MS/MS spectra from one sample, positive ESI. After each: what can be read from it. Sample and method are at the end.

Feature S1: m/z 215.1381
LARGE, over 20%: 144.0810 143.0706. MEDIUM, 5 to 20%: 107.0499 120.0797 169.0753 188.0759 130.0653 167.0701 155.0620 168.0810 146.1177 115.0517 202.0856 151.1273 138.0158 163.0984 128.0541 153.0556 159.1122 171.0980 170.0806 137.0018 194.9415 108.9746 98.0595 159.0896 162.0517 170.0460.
Candidate ion formulas, none certain: C10H19N2O3+ (58% of fragment height). It comes off at 2.1 min.

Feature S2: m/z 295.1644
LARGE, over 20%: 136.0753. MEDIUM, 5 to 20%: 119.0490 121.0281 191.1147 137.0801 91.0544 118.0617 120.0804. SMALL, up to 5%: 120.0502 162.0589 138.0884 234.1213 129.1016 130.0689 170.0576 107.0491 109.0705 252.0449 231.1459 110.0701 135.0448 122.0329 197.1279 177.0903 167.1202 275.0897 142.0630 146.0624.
Ion C15H23N2O4+, likely [M+H]+ of C15H22N2O4; structure open. Likely class: Carboxylic acids and derivatives. Confidence 0.87. It comes off at 2.1 min.
Annotated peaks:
136.0753: C8H10NO+
121.0281: C7H5O2+
120.0804: C8H10N+
119.0490: C8H7O+
91.0544: C7H7+

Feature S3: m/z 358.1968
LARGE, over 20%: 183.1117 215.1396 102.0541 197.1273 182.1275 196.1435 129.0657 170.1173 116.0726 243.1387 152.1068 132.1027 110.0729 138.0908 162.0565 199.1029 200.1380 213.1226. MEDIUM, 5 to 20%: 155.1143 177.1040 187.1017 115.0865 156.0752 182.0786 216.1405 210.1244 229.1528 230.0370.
Best ion formula, uncertain: C16H28N3O6+. This scan alone may not settle the call. Confidence 0.54. It comes off at 2.0 min.
Annotated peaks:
229.1528: C11H21N2O3+
215.1396: C10H19N2O3+
213.1226: C10H17N2O3+
210.1244: C10H16N3O2+
200.1380: C9H18N3O2+
197.1273: C10H17N2O2+
196.1435: C10H18N3O+
183.1117: C9H15N2O2+
182.1275: C9H16N3O+
182.0786: C4H12N3O5+
177.1040: C10H13N2O+
170.1173: C9H16NO2+
162.0565: C9H8NO2+
152.1068: C9H14NO+
138.0908: C8H12NO+
132.1027: C6H14NO2+
129.0657: C5H9N2O2+
116.0726: C5H10NO2+
115.0865: C5H11N2O+
102.0541: C4H8NO2+

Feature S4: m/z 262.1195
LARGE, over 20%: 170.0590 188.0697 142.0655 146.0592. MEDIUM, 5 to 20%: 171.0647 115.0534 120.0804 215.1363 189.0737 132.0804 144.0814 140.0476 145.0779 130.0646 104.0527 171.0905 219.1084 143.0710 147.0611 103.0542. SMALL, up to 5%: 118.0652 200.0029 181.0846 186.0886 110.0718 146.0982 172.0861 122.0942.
Ion C13H16N3O3+, likely [M+H]+ of C13H15N3O3; structure open. Likely class: Carboxylic acids and derivatives. Confidence 0.80. It comes off at 2.0 min.
Annotated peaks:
188.0697: C11H10NO2+ loss of C2H6N2O
186.0886: C7H12N3O3+ loss of C6H4
171.0905: C11H11N2+ loss of C2H5NO3
170.0590: C11H8NO+ loss of C2H8N2O2
146.0592: C9H8NO+
145.0779: C9H9N2+
144.0814: C10H10N+
142.0655: C10H8N+
132.0804: C9H10N+
130.0646: C9H8N+
120.0804: C8H10N+
118.0652: C8H8N+
115.0534: C9H7+
110.0718: C5H8N3+
103.0542: C8H7+
Ranked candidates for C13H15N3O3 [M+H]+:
Glycyl-tryptophan, NCC(=O)NC(Cc1c[nH]c2ccccc12)C(=O)O, p=0.49
something else, p=0.51

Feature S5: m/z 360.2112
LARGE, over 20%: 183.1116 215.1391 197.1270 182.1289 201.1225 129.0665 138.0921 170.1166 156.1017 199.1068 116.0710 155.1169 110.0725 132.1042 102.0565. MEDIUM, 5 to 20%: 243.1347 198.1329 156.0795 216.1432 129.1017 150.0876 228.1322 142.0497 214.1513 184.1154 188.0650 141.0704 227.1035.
Ion C16H30N3O6+, likely [M+H]+ of C16H29N3O6; structure open. Confidence 0.90. It comes off at 2.2 min.
Annotated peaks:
243.1347: C11H19N2O4+
228.1322: C10H18N3O3+
227.1035: C10H15N2O4+
215.1391: C10H19N2O3+
201.1225: C9H17N2O3+
199.1068: C9H15N2O3+
197.1270: C10H17N2O2+
188.0650: C6H10N3O4+
183.1116: C9H15N2O2+
182.1289: C9H16N3O+
170.1166: C9H16NO2+
156.1017: C8H14NO2+
156.0795: C11H10N+
155.1169: C8H15N2O+
150.0876: C4H12N3O3+
142.0497: C6H8NO3+
141.0704: C11H9+
138.0921: C8H12NO+
129.1017: C6H13N2O+
129.0665: C5H9N2O2+
116.0710: C5H10NO2+
110.0725: C5H8N3+
102.0565: C4H8NO2+

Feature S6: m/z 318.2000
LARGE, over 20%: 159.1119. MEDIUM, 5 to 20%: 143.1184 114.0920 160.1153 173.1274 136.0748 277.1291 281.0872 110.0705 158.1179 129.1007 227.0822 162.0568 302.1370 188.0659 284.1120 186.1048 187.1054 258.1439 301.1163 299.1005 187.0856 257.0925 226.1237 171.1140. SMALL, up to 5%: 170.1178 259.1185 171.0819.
Best ion formula, uncertain: C14H28N3O5+. This scan alone may not settle the call. Confidence 0.70. It comes off at 2.3 min.
Annotated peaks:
258.1439: C11H20N3O4+ loss of C3H8O
188.0659: C6H10N3O4+
187.0856: C11H11N2O+
173.1274: C8H17N2O2+
171.1140: C8H15N2O2+
171.0819: C12H11O+
170.1178: C9H16NO2+
162.0568: C9H8NO2+
159.1119: C7H15N2O2+
158.1179: C8H16NO2+
143.1184: C7H15N2O+
136.0748: C8H10NO+
129.1007: C6H13N2O+
114.0920: C6H12NO+
110.0705: C5H8N3+

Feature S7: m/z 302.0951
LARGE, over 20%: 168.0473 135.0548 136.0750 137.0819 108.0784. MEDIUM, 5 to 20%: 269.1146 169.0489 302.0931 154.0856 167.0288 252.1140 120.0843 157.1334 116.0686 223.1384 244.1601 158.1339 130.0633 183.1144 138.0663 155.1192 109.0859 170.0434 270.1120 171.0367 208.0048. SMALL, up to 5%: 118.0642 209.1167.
Tentatively Cc1c[nH]c(CSc2nc3ccc(O)cc3[nH]2)c(C)c1=O (C15H15N3O2S, [M+H]+). Likely class: Benzimidazoles. Confidence 0.53. It comes off at 2.0 min.
Annotated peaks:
302.0931: C15H16N3O2S+ precursor
252.1140: C15H14N3O+ loss of H2OS
168.0473: C8H10NOS+
167.0288: C7H7N2OS+
154.0856: C8H12NO2+
138.0663: C6H8N3O+
136.0750: C8H10NO+
135.0548: C7H7N2O+
118.0642: C8H8N+
Ranked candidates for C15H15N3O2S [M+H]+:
Cc1c[nH]c(CSc2nc3ccc(O)cc3[nH]2)c(C)c1=O, p=0.53
COc1ccnc(CSc2nc3c(O)cccc3[nH]2)c1C (in silico), p=0.04
something else, p=0.43

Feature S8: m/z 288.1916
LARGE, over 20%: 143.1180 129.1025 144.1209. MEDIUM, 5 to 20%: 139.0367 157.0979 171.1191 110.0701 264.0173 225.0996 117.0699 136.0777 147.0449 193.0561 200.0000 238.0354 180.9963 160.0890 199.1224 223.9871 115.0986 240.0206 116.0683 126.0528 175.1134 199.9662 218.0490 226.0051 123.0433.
Ion C13H26N3O4+, likely [M+H]+ of C13H25N3O4; structure open. This scan alone may not settle the call. Confidence 0.84. It comes off at 2.1 min.
Annotated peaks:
199.1224: C13H15N2+ loss of H11NO4
175.1134: C12H15O+
157.0979: C7H13N2O2+
147.0449: C9H7O2+
143.1180: C7H15N2O+
136.0777: C8H10NO+
129.1025: C6H13N2O+
123.0433: C7H7O2+
117.0699: C9H9+
110.0701: C5H8N3+

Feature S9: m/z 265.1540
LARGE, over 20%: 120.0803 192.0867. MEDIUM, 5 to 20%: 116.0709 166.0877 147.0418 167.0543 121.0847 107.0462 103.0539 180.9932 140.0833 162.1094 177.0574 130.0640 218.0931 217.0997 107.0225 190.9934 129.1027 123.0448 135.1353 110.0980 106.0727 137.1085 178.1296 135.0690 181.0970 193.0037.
Ion C14H21N2O3+, likely [M+H]+ of C14H20N2O3; structure open. This scan alone may not settle the call. Confidence 0.76. It comes off at 2.3 min.
Annotated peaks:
217.0997: C12H13N2O2+ loss of C2H8O
181.0970: C9H13N2O2+ loss of C5H8O
166.0877: C9H12NO2+ loss of C5H9NO
137.1085: C8H13N2+
130.0640: C9H8N+
129.1027: C6H13N2O+
123.0448: C7H7O2+
120.0803: C8H10N+
116.0709: C5H10NO2+
110.0980: C7H12N+
107.0462: C2H7N2O3+
107.0225: C5H3N2O+
103.0539: C8H7+

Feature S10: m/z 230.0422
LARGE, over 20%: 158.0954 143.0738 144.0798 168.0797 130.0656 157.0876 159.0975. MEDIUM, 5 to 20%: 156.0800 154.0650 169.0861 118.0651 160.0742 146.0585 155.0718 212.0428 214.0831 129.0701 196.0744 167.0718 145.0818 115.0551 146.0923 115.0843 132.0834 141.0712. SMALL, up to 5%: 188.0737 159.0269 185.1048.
Best ion formula, uncertain: C10H9NNaO4+. Another ion of the same compound would help confirm this. Much of the strong signal is not assigned to this ion. It comes off at 2.1 min.

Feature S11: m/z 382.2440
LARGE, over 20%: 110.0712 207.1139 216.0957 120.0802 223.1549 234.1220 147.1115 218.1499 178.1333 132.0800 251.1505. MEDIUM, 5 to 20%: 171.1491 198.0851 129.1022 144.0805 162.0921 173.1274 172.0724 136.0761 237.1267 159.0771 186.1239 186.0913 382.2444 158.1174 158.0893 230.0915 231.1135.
Best ion formula, uncertain: C18H32N5O4+. This scan alone may not settle the call. Confidence 0.61. It comes off at 2.4 min.
Annotated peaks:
382.2444: C18H32N5O4+ precursor
251.1505: C12H19N4O2+
230.0915: C7H12N5O4+
223.1549: C11H19N4O+
218.1499: C9H20N3O3+
207.1139: C11H15N2O2+
186.1239: C8H16N3O2+
186.0913: C12H12NO+
178.1333: C10H16N3+
172.0724: C6H10N3O3+
171.1491: C9H19N2O+
162.0921: C10H12NO+
159.0771: C6H11N2O3+
158.1174: C8H16NO2+
144.0805: C10H10N+
136.0761: C8H10NO+
132.0800: C9H10N+
129.1022: C6H13N2O+
120.0802: C8H10N+
110.0712: C5H8N3+
Ranked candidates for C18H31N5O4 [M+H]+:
CC(C)CC(NC(=O)C(CC(C)C)NC(=O)C(N)Cc1cnc[nH]1)C(=O)O, p=0.08
CCC(C)C(NC(=O)C(NC(=O)C(N)Cc1cnc[nH]1)C(C)CC)C(=O)O, p=0.07
CC(C)CC(N)C(=O)NC(Cc1cnc[nH]1)C(=O)NC(CC(C)C)C(=O)O, p=0.06
CCC(C)C(NC(=O)C(N)Cc1cnc[nH]1)C(=O)NC(CC(C)C)C(=O)O, p=0.04
CCC(C)C(NC(=O)C(Cc1cnc[nH]1)NC(=O)C(N)CC(C)C)C(=O)O, p=0.03
something else, p=0.72

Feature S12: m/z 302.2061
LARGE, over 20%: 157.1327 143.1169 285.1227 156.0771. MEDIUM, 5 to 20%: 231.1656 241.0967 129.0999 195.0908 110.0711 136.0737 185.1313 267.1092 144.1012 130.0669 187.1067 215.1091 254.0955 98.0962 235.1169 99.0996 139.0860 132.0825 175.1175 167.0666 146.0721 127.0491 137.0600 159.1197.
Best ion formula, uncertain: C14H28N3O4+. This scan alone may not settle the call. Confidence 0.83. It comes off at 2.5 min.
Annotated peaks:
187.1067: C8H15N2O3+
157.1327: C8H17N2O+
156.0771: C6H10N3O2+
146.0721: C8H8N3+
144.1012: C7H14NO2+
143.1169: C7H15N2O+
139.0860: C7H11N2O+
137.0600: C8H9O2+
132.0825: C9H10N+
130.0669: C9H8N+
127.0491: C5H7N2O2+
110.0711: C5H8N3+
98.0962: C6H12N+
Ranked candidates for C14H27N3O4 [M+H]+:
Val-Ala-Ile, CCC(C)C(NC(=O)C(C)NC(=O)C(N)C(C)C)C(=O)O, p=0.14
Gly-Ile-Ile, CCC(C)C(NC(=O)C(NC(=O)CN)C(C)CC)C(=O)O, p=0.07
Gly-Leu-Ile, CCC(C)C(NC(=O)C(CC(C)C)NC(=O)CN)C(=O)O, p=0.06
Gly-Ile-Leu, CCC(C)C(NC(=O)CN)C(=O)NC(CC(C)C)C(=O)O, p=0.05
Ala-Val-Leu, CC(C)CC(NC(=O)C(NC(=O)C(C)N)C(C)C)C(=O)O, p=0.03
something else, p=0.65

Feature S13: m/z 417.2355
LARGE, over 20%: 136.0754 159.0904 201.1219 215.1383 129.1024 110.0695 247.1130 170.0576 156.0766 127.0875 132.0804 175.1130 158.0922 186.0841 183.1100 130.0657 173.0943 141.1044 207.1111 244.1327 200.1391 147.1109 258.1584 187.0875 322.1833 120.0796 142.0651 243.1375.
Low-mass fragments fit 141.1044 C7H13N2O+. It comes off at 2.5 min.

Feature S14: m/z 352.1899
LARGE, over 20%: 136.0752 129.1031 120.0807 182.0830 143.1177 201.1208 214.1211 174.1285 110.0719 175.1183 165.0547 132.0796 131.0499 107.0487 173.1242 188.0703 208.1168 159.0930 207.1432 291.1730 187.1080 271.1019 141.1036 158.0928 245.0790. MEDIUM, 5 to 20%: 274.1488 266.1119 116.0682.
Best ion formula, uncertain: C17H26N3O5+. The call may need more than this one scan. Confidence 0.54. It comes off at 2.5 min.
Annotated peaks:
291.1730: C16H23N2O3+ loss of CH3NO2
266.1119: C12H16N3O4+ loss of C5H10O
245.0790: C14H13O4+
208.1168: C8H18NO5+
188.0703: C11H10NO2+
187.1080: C8H15N2O3+
182.0830: C9H12NO3+
174.1285: C12H16N+
165.0547: C9H9O3+
159.0930: C10H11N2+
158.0928: C6H12N3O2+
143.1177: C7H15N2O+
141.1036: C7H13N2O+
136.0752: C8H10NO+
132.0796: C9H10N+
131.0499: C9H7O+
129.1031: C6H13N2O+
120.0807: C8H10N+
110.0719: C5H8N3+
107.0487: C7H7O+

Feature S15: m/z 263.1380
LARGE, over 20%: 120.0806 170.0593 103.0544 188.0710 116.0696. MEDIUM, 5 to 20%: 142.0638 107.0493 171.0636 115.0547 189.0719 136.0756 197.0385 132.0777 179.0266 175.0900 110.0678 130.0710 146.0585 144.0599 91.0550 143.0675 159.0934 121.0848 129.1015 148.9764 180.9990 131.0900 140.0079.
Best ion formula, uncertain: C14H19N2O3+. Likely class: Carboxylic acids and derivatives. Confidence 0.53. It comes off at 2.3 min.
Annotated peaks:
188.0710: C11H10NO2+ loss of C3H9NO
170.0593: C11H8NO+ loss of C3H11NO2
159.0934: C10H11N2+
142.0638: C10H8N+
136.0756: C8H10NO+
129.1015: C6H13N2O+
120.0806: C8H10N+
116.0696: C5H10NO2+
115.0547: C9H7+
107.0493: C7H7O+
103.0544: C8H7+
91.0550: C7H7+

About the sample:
The study covers: Homo sapiens, Rattus norvegicus
MS platform: maXis
Preparation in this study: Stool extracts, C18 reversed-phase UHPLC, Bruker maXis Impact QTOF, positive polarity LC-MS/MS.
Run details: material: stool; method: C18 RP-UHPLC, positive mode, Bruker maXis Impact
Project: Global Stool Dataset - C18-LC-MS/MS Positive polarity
Tags: Stool
MassIVE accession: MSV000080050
